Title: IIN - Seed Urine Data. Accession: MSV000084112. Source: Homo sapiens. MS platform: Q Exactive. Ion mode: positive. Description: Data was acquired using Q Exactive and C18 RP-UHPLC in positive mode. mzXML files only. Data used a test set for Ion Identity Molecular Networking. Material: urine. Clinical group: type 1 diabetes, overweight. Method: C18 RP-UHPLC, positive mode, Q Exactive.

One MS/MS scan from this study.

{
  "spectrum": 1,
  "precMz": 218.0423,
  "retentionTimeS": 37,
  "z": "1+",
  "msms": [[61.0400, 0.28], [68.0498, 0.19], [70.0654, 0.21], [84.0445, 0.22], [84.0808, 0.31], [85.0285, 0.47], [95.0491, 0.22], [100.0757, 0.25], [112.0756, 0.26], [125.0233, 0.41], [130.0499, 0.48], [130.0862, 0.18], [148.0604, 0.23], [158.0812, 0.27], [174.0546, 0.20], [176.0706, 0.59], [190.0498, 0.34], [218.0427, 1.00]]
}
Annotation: Ion formula probably C9H9NNaO4+. This ion alone may not settle the call.
